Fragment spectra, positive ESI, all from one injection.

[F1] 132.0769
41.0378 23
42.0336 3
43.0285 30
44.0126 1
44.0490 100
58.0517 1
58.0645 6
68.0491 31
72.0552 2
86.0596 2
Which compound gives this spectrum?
Fragments with one fitting formula: 68.0491 C4H6N+, 58.0645 C3H8N+, 44.0490 C2H6N+. Formula: undetermined. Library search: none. tR 16.4 min.

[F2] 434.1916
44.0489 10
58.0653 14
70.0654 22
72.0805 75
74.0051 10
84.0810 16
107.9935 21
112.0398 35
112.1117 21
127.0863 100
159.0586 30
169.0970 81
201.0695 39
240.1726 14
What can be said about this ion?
Likely formula C17H31N5O4S2 ([M+H]+, ion C17H32N5O4S2+). tR 18.1 min.
Assigned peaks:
  169.0970 = C8H13N2O2+
  159.0586 = C6H11N2OS+
  127.0863 = C6H11N2O+
  112.1117 = C7H14N+
  112.0398 = C5H6NO2+
  107.9935 = C2H6NS2+
  84.0810 = C5H10N+
  74.0051 = C2H4NS+
  72.0805 = C4H10N+
  70.0654 = C4H8N+
  58.0653 = C3H8N+
  44.0489 = C2H6N+

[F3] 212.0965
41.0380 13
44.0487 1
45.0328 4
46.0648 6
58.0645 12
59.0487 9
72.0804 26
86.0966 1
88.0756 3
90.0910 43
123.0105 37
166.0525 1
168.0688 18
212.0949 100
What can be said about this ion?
Ion formula C7H18NO4S+; adduct and structure open. Likely class: Organic sulfonic acids and derivatives. tR 16.7 min.
Assigned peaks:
  212.0949 = precursor
  168.0688 = C5H14NO3S+
  123.0105 = C3H7O3S+
  90.0910 = C4H12NO+
  88.0756 = C4H10NO+
  72.0804 = C4H10N+
  59.0487 = C3H7O+
  58.0645 = C3H8N+
  46.0648 = C2H8N+
  45.0328 = C2H5O+
  41.0380 = C3H5+
Structure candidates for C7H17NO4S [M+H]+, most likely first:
  C[N+](C)(CCO)CCCS(=O)(=O)[O-] 0.30
  not listed 0.70

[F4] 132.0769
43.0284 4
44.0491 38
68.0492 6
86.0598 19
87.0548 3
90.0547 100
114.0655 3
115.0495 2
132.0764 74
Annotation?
Fragments with one fitting formula: 90.0547 C3H8NO2+, 86.0598 C4H8NO+, 68.0492 C4H6N+, 44.0491 C2H6N+. Formula: undetermined. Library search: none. tR 16.5 min.

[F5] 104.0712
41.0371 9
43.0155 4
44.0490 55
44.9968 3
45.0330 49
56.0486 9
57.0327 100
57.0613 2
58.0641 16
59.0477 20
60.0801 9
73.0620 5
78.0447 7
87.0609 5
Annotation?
[M+H]+ of C4H9NO2; probably 3-aminoisobutanoic acid, CC(CN)C(=O)O or a near isomer. Likely class: Carboxylic acids and derivatives. tR 16.0 min.
Assigned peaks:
  60.0801 = C3H10N+
  58.0641 = C3H8N+
  57.0327 = C3H5O+
  56.0486 = C3H6N+
  45.0330 = C2H5O+
  44.0490 = C2H6N+
Structure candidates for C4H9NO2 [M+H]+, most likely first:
  3-aminoisobutanoic acid, CC(CN)C(=O)O 0.45
  not listed 0.55

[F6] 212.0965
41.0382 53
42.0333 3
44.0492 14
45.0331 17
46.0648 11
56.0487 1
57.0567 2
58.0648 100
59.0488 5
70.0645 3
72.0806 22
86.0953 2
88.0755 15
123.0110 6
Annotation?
Likely C[N+](C)(CCO)CCCS(=O)(=O)[O-] (C7H18NO4S, [M]+). Likely class: Organic sulfonic acids and derivatives. tR 17.2 min.
Assigned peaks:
  123.0110 = C3H7O3S+
  88.0755 = C4H10NO+
  72.0806 = C4H10N+
  59.0488 = C3H7O+
  58.0648 = C3H8N+ dimethyliminium
  46.0648 = C2H8N+
  45.0331 = C2H5O+
  44.0492 = C2H6N+
  41.0382 = C3H5+
Structure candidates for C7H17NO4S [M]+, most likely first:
  C[N+](C)(CCO)CCCS(=O)(=O)[O-] 0.81
  not listed 0.19

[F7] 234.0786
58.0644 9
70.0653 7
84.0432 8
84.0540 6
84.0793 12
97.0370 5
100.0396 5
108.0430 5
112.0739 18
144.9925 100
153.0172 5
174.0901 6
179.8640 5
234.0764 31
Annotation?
Likely formula C7H17NO4S ([M+Na]+, ion C7H17NNaO4S+). Likely class: Organic sulfonic acids and derivatives. A better scan would help confirm this. tR 18.0 min.
Assigned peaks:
  234.0764 = precursor
  144.9925 = C3H6NaO3S+
  112.0739 = C4H11NNaO+
  100.0396 = C4H6NO2+
  70.0653 = C4H8N+
  58.0644 = C3H8N+
Structure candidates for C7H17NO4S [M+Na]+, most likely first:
  C[N+](C)(CCO)CCCS(=O)(=O)[O-] 0.48
  not listed 0.52

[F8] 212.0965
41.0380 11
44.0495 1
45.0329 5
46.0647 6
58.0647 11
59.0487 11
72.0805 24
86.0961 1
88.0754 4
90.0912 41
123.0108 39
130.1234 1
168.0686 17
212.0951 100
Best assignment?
Ion formula C7H18NO4S+; adduct and structure open. Likely class: Organic sulfonic acids and derivatives. tR 16.8 min.
Assigned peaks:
  212.0951 = precursor
  168.0686 = C5H14NO3S+
  123.0108 = C3H7O3S+
  90.0912 = C4H12NO+
  88.0754 = C4H10NO+
  72.0805 = C4H10N+
  59.0487 = C3H7O+
  58.0647 = C3H8N+
  46.0647 = C2H8N+
  45.0329 = C2H5O+
  41.0380 = C3H5+
Structure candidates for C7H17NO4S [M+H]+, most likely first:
  C[N+](C)(CCO)CCCS(=O)(=O)[O-] 0.30
  not listed 0.70

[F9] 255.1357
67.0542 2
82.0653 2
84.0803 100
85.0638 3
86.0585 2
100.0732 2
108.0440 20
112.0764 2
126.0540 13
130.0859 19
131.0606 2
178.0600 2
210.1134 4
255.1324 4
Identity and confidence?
Likely formula C12H18N2O4 ([M+H]+, ion C12H19N2O4+). Likely class: Carboxylic acids and derivatives. tR 17.6 min.
Assigned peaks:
  255.1324 = precursor
  130.0859 = C6H12NO2+
  126.0540 = C6H8NO2+
  108.0440 = C6H6NO+
  84.0803 = C5H10N+
Structure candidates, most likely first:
  NC(CCCC[n+]1cc(O)cc(CO)c1)C(=O)O as [M]+ 0.12
  Pyridosine, Cc1cc(=O)c(O)cn1CCCCC(N)C(=O)O as [M+H]+ 0.10
  Cc1c(O)c(=O)ccn1CCCCC(N)C(=O)O as [M+H]+ 0.04
  not listed 0.74

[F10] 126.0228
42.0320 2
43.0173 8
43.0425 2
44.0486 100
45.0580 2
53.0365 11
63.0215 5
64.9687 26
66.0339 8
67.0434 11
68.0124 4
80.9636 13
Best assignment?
Likely Taurine, NCCS(=O)(=O)O (C2H7NO3S, [M+H]+). Likely class: Organic sulfonic acids and derivatives. A better scan would help confirm this. tR 17.5 min.
Assigned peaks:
  80.9636 = HO3S+
  64.9687 = HO2S+
  44.0486 = C2H6N+
  43.0173 = C2H3O+
Structure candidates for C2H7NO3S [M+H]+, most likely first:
  Taurine, NCCS(=O)(=O)O 0.89
  not listed 0.11

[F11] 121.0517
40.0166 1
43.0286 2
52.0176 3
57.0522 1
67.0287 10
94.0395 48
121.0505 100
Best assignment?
Likely Purine, c1ncc2nc[nH]c2n1 (C5H4N4, [M+H]+). tR 17.1 min.
Assigned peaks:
  121.0505 = precursor
  94.0395 = C4H4N3+
  67.0287 = C3H3N2+
  52.0176 = C3H2N+
Structure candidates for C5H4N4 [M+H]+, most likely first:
  Purine, c1ncc2nc[nH]c2n1 0.86
  not listed 0.14

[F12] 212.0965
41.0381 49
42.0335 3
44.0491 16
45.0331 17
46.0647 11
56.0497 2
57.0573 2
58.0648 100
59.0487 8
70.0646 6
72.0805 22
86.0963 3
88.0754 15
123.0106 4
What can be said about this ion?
Likely C[N+](C)(CCO)CCCS(=O)(=O)[O-] (C7H18NO4S, [M]+). Likely class: Organic sulfonic acids and derivatives. tR 17.8 min.
Assigned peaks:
  88.0754 = C4H10NO+
  72.0805 = C4H10N+
  70.0646 = C4H8N+
  59.0487 = C3H7O+
  58.0648 = C3H8N+ dimethyliminium
  46.0647 = C2H8N+
  45.0331 = C2H5O+
  44.0491 = C2H6N+
  41.0381 = C3H5+
Structure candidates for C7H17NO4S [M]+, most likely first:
  C[N+](C)(CCO)CCCS(=O)(=O)[O-] 0.81
  not listed 0.19

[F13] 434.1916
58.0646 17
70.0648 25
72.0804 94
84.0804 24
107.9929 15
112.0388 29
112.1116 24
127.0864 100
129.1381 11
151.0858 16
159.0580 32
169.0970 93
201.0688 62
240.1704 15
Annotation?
Likely formula C17H31N5O4S2 ([M+H]+, ion C17H32N5O4S2+). Likely class: Carboxylic acids and derivatives. tR 17.5 min.
Assigned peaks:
  240.1704 = C12H22N3O2+
  169.0970 = C8H13N2O2+
  159.0580 = C6H11N2OS+
  151.0858 = C8H11N2O+
  129.1381 = C7H17N2+
  127.0864 = C6H11N2O+
  112.1116 = C7H14N+
  112.0388 = C5H6NO2+
  107.9929 = C2H6NS2+
  84.0804 = C5H10N+
  72.0804 = C4H10N+
  70.0648 = C4H8N+
  58.0646 = C3H8N+

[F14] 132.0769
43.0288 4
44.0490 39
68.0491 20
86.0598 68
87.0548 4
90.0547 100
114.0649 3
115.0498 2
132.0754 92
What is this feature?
Fragments with one fitting formula: 90.0547 C3H8NO2+, 86.0598 C4H8NO+, 68.0491 C4H6N+, 44.0490 C2H6N+. Formula: undetermined. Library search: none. tR 16.4 min.

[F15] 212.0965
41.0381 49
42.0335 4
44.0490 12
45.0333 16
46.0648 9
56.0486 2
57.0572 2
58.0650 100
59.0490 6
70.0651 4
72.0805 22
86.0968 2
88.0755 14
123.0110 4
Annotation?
Likely C[N+](C)(CCO)CCCS(=O)(=O)[O-] (C7H18NO4S, [M]+). Likely class: Organic sulfonic acids and derivatives. tR 17.3 min.
Assigned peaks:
  88.0755 = C4H10NO+
  72.0805 = C4H10N+
  70.0651 = C4H8N+
  59.0490 = C3H7O+
  58.0650 = C3H8N+ dimethyliminium
  46.0648 = C2H8N+
  45.0333 = C2H5O+
  44.0490 = C2H6N+
  42.0335 = C2H4N+
  41.0381 = C3H5+
Structure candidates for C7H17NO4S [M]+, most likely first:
  C[N+](C)(CCO)CCCS(=O)(=O)[O-] 0.81
  not listed 0.19

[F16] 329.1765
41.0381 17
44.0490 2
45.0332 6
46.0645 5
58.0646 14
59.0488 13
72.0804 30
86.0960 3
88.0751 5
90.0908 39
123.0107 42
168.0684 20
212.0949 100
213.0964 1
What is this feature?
Fragments with one fitting formula: 90.0908 C4H12NO+, 72.0804 C4H10N+, 59.0488 C3H7O+, 58.0646 C3H8N+, 45.0332 C2H5O+, 41.0381 C3H5+. Formula: undetermined. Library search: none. tR 17.4 min.

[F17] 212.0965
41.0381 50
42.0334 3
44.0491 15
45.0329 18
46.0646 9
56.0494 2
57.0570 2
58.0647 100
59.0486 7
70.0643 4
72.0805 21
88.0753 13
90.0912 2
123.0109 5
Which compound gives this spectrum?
Likely C[N+](C)(CCO)CCCS(=O)(=O)[O-] (C7H18NO4S, [M]+). Likely class: Organic sulfonic acids and derivatives. tR 16.2 min.
Assigned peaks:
  123.0109 = C3H7O3S+
  88.0753 = C4H10NO+
  72.0805 = C4H10N+
  59.0486 = C3H7O+
  58.0647 = C3H8N+ dimethyliminium
  46.0646 = C2H8N+
  45.0329 = C2H5O+
  44.0491 = C2H6N+
  41.0381 = C3H5+
Structure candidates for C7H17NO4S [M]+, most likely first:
  C[N+](C)(CCO)CCCS(=O)(=O)[O-] 0.81
  not listed 0.19

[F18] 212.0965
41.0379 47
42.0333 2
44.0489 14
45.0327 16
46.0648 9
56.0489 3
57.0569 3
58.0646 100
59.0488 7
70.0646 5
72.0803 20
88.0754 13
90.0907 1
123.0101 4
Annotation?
Likely C[N+](C)(CCO)CCCS(=O)(=O)[O-] (C7H18NO4S, [M]+). Likely class: Organic sulfonic acids and derivatives. tR 16.7 min.
Assigned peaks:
  88.0754 = C4H10NO+
  72.0803 = C4H10N+
  70.0646 = C4H8N+
  59.0488 = C3H7O+
  58.0646 = C3H8N+ dimethyliminium
  46.0648 = C2H8N+
  45.0327 = C2H5O+
  44.0489 = C2H6N+
  41.0379 = C3H5+
Structure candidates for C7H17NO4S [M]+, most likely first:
  C[N+](C)(CCO)CCCS(=O)(=O)[O-] 0.81
  not listed 0.19

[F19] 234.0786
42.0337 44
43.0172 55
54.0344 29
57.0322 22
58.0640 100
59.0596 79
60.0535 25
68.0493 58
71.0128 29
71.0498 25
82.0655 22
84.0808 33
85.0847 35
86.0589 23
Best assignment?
Likely formula C7H17NO4S ([M+Na]+, ion C7H17NNaO4S+). Likely class: Organic sulfonic acids and derivatives. A better scan would help confirm this. tR 18.0 min.
Assigned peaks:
  86.0589 = C4H8NO+
  84.0808 = C5H10N+
  82.0655 = C5H8N+
  71.0498 = C4H7O+
  71.0128 = C3H3O2+
  68.0493 = C4H6N+
  54.0344 = C3H4N+
  43.0172 = C2H3O+
  42.0337 = C2H4N+
Structure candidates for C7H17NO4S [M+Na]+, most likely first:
  C[N+](C)(CCO)CCCS(=O)(=O)[O-] 0.48
  not listed 0.52

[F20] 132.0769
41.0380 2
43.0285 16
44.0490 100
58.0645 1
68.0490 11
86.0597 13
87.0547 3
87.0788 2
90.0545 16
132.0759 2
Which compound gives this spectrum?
Fragments with one fitting formula: 90.0545 C3H8NO2+, 86.0597 C4H8NO+, 68.0490 C4H6N+, 44.0490 C2H6N+. Formula: undetermined. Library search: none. tR 16.5 min.

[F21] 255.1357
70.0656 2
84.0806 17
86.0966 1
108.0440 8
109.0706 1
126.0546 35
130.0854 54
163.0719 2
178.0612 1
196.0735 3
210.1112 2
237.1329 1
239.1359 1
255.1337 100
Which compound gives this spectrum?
Likely formula C12H18N2O4 ([M+H]+, ion C12H19N2O4+). Likely class: Carboxylic acids and derivatives. tR 17.6 min.
Assigned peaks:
  255.1337 = precursor
  130.0854 = C6H12NO2+
  126.0546 = C6H8NO2+
  108.0440 = C6H6NO+
  84.0806 = C5H10N+
Structure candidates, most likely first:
  NC(CCCC[n+]1cc(O)cc(CO)c1)C(=O)O as [M]+ 0.12
  Pyridosine, Cc1cc(=O)c(O)cn1CCCCC(N)C(=O)O as [M+H]+ 0.10
  Cc1c(O)c(=O)ccn1CCCCC(N)C(=O)O as [M+H]+ 0.04
  not listed 0.74

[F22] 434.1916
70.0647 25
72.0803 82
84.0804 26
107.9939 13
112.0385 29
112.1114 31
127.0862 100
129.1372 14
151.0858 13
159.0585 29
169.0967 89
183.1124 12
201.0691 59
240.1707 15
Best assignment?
Likely formula C17H31N5O4S2 ([M+H]+, ion C17H32N5O4S2+). Likely class: Carboxylic acids and derivatives. tR 17.0 min.
Assigned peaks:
  240.1707 = C12H22N3O2+
  183.1124 = C9H15N2O2+
  169.0967 = C8H13N2O2+
  159.0585 = C6H11N2OS+
  151.0858 = C8H11N2O+
  127.0862 = C6H11N2O+
  112.1114 = C7H14N+
  112.0385 = C5H6NO2+
  107.9939 = C2H6NS2+
  84.0804 = C5H10N+
  72.0803 = C4H10N+
  70.0647 = C4H8N+

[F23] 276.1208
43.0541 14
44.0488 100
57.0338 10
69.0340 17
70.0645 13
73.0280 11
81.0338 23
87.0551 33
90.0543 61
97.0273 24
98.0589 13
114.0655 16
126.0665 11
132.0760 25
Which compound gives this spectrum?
Losses from the precursor: C6H10O5 to 114.0655. Fragments with one fitting formula: 87.0551 C3H7N2O+, 81.0338 C5H5O+, 73.0280 C3H5O2+, 70.0645 C4H8N+, 57.0338 C3H5O+, 43.0541 C3H7+. Formula: undetermined. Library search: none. tR 16.4 min.

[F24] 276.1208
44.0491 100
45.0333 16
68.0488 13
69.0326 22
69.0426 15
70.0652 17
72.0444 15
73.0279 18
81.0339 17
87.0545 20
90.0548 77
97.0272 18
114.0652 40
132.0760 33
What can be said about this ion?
Losses from the precursor: C6H10O5 to 114.0652. Fragments with one fitting formula: 90.0548 C3H8NO2+, 73.0279 C3H5O2+, 72.0444 C3H6NO+, 70.0652 C4H8N+, 45.0333 C2H5O+, 44.0491 C2H6N+. Possible markers: 70.0652 (proline immonium). Formula: undetermined. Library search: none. tR 16.4 min.

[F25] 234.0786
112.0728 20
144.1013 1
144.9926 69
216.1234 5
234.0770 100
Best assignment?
Likely formula C7H17NO4S ([M+Na]+, ion C7H17NNaO4S+). Likely class: Organic sulfonic acids and derivatives. tR 16.9 min.
Assigned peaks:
  234.0770 = precursor
  144.9926 = C3H6NaO3S+
  112.0728 = C4H11NNaO+
Structure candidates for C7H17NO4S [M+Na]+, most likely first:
  C[N+](C)(CCO)CCCS(=O)(=O)[O-] 0.50
  not listed 0.50

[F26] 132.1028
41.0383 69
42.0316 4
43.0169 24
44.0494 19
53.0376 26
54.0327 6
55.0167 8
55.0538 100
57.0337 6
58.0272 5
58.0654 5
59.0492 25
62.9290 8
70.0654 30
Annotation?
[M+H]+ of C6H13NO2; a weak lead is 5-(methylamino)pentanoic acid, CNCCCCC(=O)O or something close to it. tR 15.8 min.
Assigned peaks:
  70.0654 = C4H8N+
  59.0492 = C3H7O+
  58.0654 = C3H8N+
  57.0337 = C3H5O+
  55.0538 = C4H7+
  53.0376 = C4H5+
  44.0494 = C2H6N+
  43.0169 = C2H3O+
  41.0383 = C3H5+
Structure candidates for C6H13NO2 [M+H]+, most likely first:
  5-(methylamino)pentanoic acid, CNCCCCC(=O)O 0.54
  Aminocaproic acid, NCCCCCC(=O)O 0.06
  not listed 0.40

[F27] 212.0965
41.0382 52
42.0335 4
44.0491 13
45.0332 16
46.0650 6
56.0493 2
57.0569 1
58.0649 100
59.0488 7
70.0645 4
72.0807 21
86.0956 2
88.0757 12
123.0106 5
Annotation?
Likely C[N+](C)(CCO)CCCS(=O)(=O)[O-] (C7H18NO4S, [M]+). Likely class: Organic sulfonic acids and derivatives. tR 17.7 min.
Assigned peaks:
  123.0106 = C3H7O3S+
  88.0757 = C4H10NO+
  72.0807 = C4H10N+
  70.0645 = C4H8N+
  59.0488 = C3H7O+
  58.0649 = C3H8N+ dimethyliminium
  46.0650 = C2H8N+
  45.0332 = C2H5O+
  44.0491 = C2H6N+
  41.0382 = C3H5+
Structure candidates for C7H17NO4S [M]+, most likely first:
  C[N+](C)(CCO)CCCS(=O)(=O)[O-] 0.81
  not listed 0.19

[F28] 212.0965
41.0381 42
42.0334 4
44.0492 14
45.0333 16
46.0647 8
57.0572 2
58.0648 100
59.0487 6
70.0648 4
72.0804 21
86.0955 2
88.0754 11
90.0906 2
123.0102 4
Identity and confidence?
Likely C[N+](C)(CCO)CCCS(=O)(=O)[O-] (C7H18NO4S, [M]+). Likely class: Organic sulfonic acids and derivatives. tR 18.2 min.
Assigned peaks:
  123.0102 = C3H7O3S+
  88.0754 = C4H10NO+
  72.0804 = C4H10N+
  70.0648 = C4H8N+
  59.0487 = C3H7O+
  58.0648 = C3H8N+ dimethyliminium
  46.0647 = C2H8N+
  45.0333 = C2H5O+
  44.0492 = C2H6N+
  41.0381 = C3H5+
Structure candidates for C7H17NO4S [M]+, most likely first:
  C[N+](C)(CCO)CCCS(=O)(=O)[O-] 0.81
  not listed 0.19

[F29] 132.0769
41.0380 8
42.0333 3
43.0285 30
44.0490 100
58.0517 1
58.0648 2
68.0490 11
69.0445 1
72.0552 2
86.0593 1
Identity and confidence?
Fragments with one fitting formula: 68.0490 C4H6N+, 44.0490 C2H6N+, 41.0380 C3H5+. Formula: undetermined. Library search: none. tR 16.5 min.

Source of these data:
Organism: Mus musculus
Instrument: Agilent 6545 series quadrupole
Sample: time: day 5; mouse group: B; material: feces; strain: C57BL/6
Project: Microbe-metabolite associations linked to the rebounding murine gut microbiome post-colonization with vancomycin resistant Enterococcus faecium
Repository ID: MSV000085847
